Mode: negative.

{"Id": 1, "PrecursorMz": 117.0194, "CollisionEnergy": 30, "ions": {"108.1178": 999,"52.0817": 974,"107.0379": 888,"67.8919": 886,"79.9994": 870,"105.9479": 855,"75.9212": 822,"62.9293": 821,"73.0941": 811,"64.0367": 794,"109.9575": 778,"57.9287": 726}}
Composition C4H5O4-; not identified further. Much of the strong signal is not assigned to this ion. Retention time: 119 s.

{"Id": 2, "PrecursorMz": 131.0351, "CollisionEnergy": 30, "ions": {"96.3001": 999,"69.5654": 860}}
Composition C5H7O4-; not identified further. This scan alone may not settle the call. Much of the strong signal is not assigned to this ion. Retention time: 119 s.

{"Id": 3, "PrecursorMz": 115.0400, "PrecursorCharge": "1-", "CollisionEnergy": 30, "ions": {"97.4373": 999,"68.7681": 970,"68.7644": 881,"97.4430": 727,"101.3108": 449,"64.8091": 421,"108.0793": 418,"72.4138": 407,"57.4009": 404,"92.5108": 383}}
Composition C5H7O3-; not identified further. This scan alone may not settle the call. Much of the strong signal is not assigned to this ion. Retention time: 120 s.

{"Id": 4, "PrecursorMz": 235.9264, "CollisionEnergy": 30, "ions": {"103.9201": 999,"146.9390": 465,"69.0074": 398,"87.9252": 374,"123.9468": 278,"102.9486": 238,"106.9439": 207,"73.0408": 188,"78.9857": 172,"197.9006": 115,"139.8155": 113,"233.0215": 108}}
Reads as inorganic or metal-containing ion. Estimated probability 0.80. Retention time: 123 s.

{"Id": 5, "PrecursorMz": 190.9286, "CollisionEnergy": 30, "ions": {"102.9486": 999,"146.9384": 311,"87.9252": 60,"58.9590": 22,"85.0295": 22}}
Reads as inorganic or metal-containing ion. Estimated probability 0.80. Retention time: 125 s.

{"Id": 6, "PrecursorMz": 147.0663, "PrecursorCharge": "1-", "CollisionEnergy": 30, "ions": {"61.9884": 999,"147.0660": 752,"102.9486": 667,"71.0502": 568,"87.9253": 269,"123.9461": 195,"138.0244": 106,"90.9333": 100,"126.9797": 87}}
Composition C6H11O4-; not identified further. Much of the strong signal is not assigned to this ion. The spectrum may be mixed. Retention time: 127 s.

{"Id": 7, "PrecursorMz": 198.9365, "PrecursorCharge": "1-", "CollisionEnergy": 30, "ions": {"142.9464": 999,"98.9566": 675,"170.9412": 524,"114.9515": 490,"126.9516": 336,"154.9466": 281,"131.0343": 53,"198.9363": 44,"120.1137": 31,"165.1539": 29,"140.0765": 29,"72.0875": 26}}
Reads as inorganic or metal-containing ion. Estimated probability 0.80. Retention time: 131 s.

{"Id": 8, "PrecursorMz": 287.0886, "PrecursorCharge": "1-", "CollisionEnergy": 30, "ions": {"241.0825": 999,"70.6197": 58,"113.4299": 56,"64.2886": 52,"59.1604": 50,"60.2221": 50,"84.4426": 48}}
Composition C11H15N2O7-; not identified further. This scan alone may not settle the call. Estimated probability 0.92. Retention time: 133 s.
Fragment ions: 241.0825 = C10H13N2O5- loss of CH2O2

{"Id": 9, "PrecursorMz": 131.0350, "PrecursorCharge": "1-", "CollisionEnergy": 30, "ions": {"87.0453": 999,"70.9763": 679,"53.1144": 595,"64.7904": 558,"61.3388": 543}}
Composition C5H7O4-; not identified further. This scan alone may not settle the call. Much of the strong signal is not assigned to this ion. Retention time: 134 s.

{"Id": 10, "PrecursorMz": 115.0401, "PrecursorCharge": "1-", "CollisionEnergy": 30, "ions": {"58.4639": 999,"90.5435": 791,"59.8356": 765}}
Tentative composition C5H7O3-. This scan alone may not settle the call. Much of the strong signal is not assigned to this ion. Retention time: 135 s.

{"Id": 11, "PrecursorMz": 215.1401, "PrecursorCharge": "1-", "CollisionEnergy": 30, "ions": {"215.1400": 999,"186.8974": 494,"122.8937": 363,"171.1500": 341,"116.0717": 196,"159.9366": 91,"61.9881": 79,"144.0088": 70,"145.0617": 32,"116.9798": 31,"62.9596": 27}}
Composition C10H19N2O3-; not identified further. The spectrum may be mixed. Retention time: 138 s.

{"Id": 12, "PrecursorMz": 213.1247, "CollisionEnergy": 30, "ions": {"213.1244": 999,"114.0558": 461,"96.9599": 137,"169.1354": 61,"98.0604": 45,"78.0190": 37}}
C10H17N2O3-; most likely C10H18N2O3 as [M-H]-. No structure assigned. Estimated probability 0.89. Retention time: 140 s.
Fragment ions: 78.0190 = CH4NO3- loss of C9H13N | 98.0604 = C5H8NO- loss of C5H9NO2 | 114.0558 = C5H8NO2- loss of C5H9NO | 169.1354 = C9H17N2O- loss of CO2 | 213.1244 = precursor
Structure candidates for C10H18N2O3 [M-H]-, most likely first: Valylproline, CC(C)C(N)C(=O)N1CCCC1C(=O)O (0.28) | 1-(4-amino-2-methylbutanoyl)pyrrolidine-2-carboxylic acid, CC(CCN)C(=O)N1CCCC1C(=O)O (0.05) | 2-(4-aminopentanoylamino)-2-cyclopropylacetic acid, CC(N)CCC(=O)NC(C(=O)O)C1CC1 (0.04) | other (0.63)

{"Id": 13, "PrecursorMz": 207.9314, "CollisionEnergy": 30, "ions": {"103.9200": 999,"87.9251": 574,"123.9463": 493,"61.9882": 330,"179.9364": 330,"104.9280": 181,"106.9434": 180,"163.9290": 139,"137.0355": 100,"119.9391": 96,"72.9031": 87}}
Reads as inorganic or metal-containing ion. Estimated probability 0.80. Retention time: 140 s.

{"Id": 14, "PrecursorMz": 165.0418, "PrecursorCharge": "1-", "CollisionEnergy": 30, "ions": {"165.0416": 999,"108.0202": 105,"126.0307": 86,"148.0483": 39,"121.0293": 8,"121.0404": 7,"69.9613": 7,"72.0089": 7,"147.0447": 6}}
Likely 1-Methylxanthine, Cn1c(=O)[nH]c2nc[nH]c2c1=O (C6H6N4O2, [M-H]-). Class: Imidazopyrimidines. Estimated probability 0.87. Retention time: 144 s.
Fragment ions: 72.0089 = C2H2NO2- loss of C4H3N3 | 108.0202 = C4H2N3O- loss of C2H3NO | 126.0307 = C4H4N3O2- loss of C2HN | 165.0416 = precursor
Structure candidates for C6H6N4O2 [M-H]-, most likely first: 1-Methylxanthine, Cn1c(=O)[nH]c2nc[nH]c2c1=O (0.87) | other (0.13)

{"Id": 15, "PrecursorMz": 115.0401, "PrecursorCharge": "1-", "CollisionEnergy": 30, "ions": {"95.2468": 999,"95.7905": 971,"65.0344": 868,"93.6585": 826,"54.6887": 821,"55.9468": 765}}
Composition C5H7O3-; not identified further. This scan alone may not settle the call. Much of the strong signal is not assigned to this ion. Retention time: 150 s.

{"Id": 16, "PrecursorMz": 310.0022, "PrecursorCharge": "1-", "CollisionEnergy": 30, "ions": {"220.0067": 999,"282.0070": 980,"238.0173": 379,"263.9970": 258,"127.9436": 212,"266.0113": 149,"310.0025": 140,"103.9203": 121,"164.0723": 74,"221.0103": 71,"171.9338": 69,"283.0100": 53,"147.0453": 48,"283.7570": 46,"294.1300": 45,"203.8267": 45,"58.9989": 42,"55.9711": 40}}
Mass differences fit CO to 282.0070, CO2 to 266.0113, CH2O2 to 263.9970. Retention time: 152 s.

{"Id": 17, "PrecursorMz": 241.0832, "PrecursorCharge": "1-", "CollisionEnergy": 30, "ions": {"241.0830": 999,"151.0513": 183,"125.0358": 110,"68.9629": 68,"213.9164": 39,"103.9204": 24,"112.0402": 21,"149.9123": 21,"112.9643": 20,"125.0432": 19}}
Tentatively Thymidine, Cc1cn(C2CC(O)C(CO)O2)c(=O)[nH]c1=O (C10H14N2O5, [M-H]-). Class: Pyrimidine nucleosides. Estimated probability 0.61. Retention time: 153 s.
Fragment ions: 112.0402 = C5H6NO2- loss of C5H7NO3 | 125.0358 = C5H5N2O2- loss of C5H8O3 | 151.0513 = C7H7N2O2- loss of C3H6O3 | 241.0830 = precursor
Structure candidates for C10H14N2O5 [M-H]-, most likely first: Thymidine, Cc1cn(C2CC(O)C(CO)O2)c(=O)[nH]c1=O (0.61) | CC=C1C(=O)NC(=O)N1C1CC(O)C(CO)O1 (0.06) | Cc1c[nH]c(=O)n(C2CC(O)C(CO)O2)c1=O (0.06) | Cc1cn(C2COC(CO)OC2)c(=O)[nH]c1=O (0.04) | other (0.23)

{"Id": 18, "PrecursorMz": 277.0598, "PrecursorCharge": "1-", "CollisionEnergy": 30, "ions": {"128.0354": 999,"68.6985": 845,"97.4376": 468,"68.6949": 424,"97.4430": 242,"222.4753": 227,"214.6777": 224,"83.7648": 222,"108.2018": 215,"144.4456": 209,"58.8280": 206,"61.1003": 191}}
Tentative composition C10H14ClN2O5-. This scan alone may not settle the call. Much of the strong signal is not assigned to this ion. Retention time: 158 s.

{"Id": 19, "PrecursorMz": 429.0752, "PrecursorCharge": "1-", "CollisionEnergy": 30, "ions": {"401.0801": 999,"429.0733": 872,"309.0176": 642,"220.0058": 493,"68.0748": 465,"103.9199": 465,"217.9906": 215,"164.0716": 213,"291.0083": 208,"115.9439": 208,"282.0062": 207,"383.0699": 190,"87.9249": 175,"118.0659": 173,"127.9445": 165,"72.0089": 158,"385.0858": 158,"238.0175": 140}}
Mass differences fit CO to 401.0801, CO2 to 385.0858, CH2O2 to 383.0699. Formula candidates: C11H17N4O14- (score 0.39, explains 67%). Retention time: 159 s.

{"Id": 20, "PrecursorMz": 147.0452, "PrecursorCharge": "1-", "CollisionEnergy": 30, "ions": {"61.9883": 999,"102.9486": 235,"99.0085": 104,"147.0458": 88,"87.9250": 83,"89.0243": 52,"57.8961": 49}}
Tentative composition C9H7O2-. Much of the strong signal is not assigned to this ion. The spectrum may be mixed. Retention time: 160 s.

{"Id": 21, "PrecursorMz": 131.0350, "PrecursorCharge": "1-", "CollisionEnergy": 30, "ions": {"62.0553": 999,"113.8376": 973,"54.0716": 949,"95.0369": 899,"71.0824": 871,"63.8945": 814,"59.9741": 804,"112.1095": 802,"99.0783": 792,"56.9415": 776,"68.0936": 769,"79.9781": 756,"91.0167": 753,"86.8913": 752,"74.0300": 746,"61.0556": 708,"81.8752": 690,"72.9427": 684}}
Composition C5H7O4-; not identified further. Much of the strong signal is not assigned to this ion. Retention time: 178 s.

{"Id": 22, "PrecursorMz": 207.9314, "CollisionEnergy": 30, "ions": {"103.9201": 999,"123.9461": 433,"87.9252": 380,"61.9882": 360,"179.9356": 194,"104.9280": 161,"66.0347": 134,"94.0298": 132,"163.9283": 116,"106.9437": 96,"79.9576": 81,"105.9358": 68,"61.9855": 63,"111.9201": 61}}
Reads as inorganic or metal-containing ion. Estimated probability 0.80. Retention time: 183 s.

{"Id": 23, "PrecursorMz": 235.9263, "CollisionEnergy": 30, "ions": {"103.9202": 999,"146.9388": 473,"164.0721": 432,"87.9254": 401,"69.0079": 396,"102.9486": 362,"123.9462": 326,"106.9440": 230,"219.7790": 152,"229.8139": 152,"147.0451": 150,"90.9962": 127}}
Reads as inorganic or metal-containing ion. Estimated probability 0.80. Retention time: 187 s.

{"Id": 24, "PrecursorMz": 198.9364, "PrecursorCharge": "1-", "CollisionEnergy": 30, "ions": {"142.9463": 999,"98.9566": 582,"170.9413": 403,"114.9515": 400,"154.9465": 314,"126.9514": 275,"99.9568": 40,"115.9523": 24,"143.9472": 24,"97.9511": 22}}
Reads as inorganic or metal-containing ion. Estimated probability 0.80. Retention time: 193 s.

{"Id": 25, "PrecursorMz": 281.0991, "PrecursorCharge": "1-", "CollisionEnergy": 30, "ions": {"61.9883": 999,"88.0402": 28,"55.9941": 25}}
Tentative composition C9H17N2O8-. Estimated probability 0.81. Retention time: 197 s.

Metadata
Instrument: Thermo Scientific Q Exactive Plus
MassIVE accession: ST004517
